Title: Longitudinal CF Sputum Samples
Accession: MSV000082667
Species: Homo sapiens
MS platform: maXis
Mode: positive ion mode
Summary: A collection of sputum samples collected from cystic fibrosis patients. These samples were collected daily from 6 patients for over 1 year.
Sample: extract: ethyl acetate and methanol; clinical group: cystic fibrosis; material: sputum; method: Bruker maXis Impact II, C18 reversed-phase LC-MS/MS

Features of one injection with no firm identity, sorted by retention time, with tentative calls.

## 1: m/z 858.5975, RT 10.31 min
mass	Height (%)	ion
184.072	100.0	C5H15NO4P+
185.074	12.7
239.098	3.6
520.504	3.0
675.524	12.0
677.544	3.1
790.581	5.0
797.521	3.2
799.527	7.1	C47H76O8P+ (loss of C3H9N)
799.647	3.9
855.632	4.5
855.713	3.5
856.605	3.5
856.711	6.9
858.597	9.8	C50H85NO8P+ precursor
Call: Ion C50H85NO8P+, likely [M+H]+ of C50H84NO8P; structure open. Class: Glycerophospholipids.

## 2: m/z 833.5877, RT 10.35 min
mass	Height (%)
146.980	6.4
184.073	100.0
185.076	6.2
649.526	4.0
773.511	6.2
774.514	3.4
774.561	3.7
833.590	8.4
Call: Probably PC 40:7, C48H82NO8P, as [M+H]+. The selected precursor is its M+1 isotope peak.

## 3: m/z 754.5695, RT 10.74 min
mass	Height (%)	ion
124.999	4.4	C2H6O4P+
131.084	4.3	C10H11+
133.100	6.8	C10H13+
184.073	100.0	C5H15NO4P+
185.068	4.3
269.225	4.4	C20H29+
294.312	6.6
307.299	15.5	C21H39O+
330.276	6.5
337.274	7.9
339.289	5.7	C21H39O3+
361.273	61.9	C23H37O3+
362.278	17.5
363.287	16.0	C23H39O3+
387.288	4.5	C25H39O3+
388.287	4.4
392.294	15.8	C27H38NO+
573.487	5.2	C37H65O4+
612.543	4.4
613.557	13.0
614.560	4.6
752.557	4.9
Call: Ion formula probably C43H81NO7P+. Class: Glycerophospholipids.

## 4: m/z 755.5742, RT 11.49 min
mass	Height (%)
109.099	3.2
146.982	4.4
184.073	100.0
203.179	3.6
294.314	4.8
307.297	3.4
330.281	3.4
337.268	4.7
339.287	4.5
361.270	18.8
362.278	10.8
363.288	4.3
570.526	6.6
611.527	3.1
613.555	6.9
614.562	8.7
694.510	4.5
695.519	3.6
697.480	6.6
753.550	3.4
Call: Ion formula probably C43H81NO7P+. The selected precursor is its M+1 isotope peak.

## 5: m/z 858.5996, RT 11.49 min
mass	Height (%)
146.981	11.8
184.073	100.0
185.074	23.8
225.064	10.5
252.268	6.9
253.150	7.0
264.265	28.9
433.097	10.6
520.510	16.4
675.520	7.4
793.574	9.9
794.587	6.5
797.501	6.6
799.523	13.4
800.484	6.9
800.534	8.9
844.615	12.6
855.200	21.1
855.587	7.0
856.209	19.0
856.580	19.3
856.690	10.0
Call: Probably PC 42:8, C50H84NO8P, as [M+H]+.

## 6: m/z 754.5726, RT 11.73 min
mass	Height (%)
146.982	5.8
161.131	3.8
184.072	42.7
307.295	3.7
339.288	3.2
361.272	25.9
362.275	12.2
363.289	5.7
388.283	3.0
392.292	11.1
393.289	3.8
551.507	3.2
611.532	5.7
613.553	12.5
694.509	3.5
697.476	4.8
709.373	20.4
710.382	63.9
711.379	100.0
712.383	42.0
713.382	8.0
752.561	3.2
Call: Ion formula probably C43H81NO7P+. This scan alone may not settle the call. Much of the strong signal is not assigned to this ion.

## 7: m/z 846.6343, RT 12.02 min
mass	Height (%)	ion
86.096	3.9
146.981	5.2
184.072	100.0	C9H12O4+•
185.078	4.1
663.575	3.3
784.528	6.0
785.545	9.7
786.546	5.7
787.558	9.7	C47H80O7P+ (loss of C3H9N)
788.564	4.9
789.562	3.0
808.002	6.4
844.605	12.0
846.637	23.4	C50H89NO7P+ precursor
Call: Ion formula probably C50H89NO7P+. This scan alone may not settle the call.

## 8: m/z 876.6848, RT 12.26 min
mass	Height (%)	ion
143.006	4.2
146.979	5.7
184.073	100.0	C5H15NO4P+
185.076	7.9
213.131	3.4
273.087	3.8
309.125	4.7
388.402	3.5
415.990	4.1
604.175	3.6
808.572	8.1
809.572	6.2
810.597	10.7
813.554	3.4
814.573	6.7
815.604	5.6
816.579	3.4
820.659	3.7
872.659	4.8
873.635	5.6
874.663	14.3
876.675	12.9	C52H95NO7P+ precursor
Call: A weak lead: PC O-44:6, C52H94NO7P, [M+H]+. This scan alone may not settle the call.

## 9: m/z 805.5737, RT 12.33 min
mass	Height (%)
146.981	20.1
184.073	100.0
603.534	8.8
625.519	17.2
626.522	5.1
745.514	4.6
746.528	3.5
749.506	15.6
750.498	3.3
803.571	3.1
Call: Ion formula probably C43H83NO10P+. The selected precursor is its M+1 isotope peak.

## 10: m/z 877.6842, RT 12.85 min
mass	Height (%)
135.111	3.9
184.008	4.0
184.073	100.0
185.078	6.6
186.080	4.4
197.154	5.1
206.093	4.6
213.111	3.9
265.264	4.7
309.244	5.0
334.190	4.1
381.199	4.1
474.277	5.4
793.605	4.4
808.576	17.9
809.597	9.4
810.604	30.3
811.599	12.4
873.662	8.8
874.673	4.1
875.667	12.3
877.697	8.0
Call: Probably PC O-44:6, C52H94NO7P, as [M+H]+. The selected precursor is its M+1 isotope peak.

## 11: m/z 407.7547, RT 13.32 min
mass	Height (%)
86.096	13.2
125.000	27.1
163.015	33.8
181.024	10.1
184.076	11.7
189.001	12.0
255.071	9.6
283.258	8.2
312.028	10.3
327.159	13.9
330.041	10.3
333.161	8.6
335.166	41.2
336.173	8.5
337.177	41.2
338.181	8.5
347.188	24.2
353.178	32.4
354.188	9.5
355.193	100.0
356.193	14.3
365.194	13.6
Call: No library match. No confident formula. By mass alone: 86.096 C5H12N+.
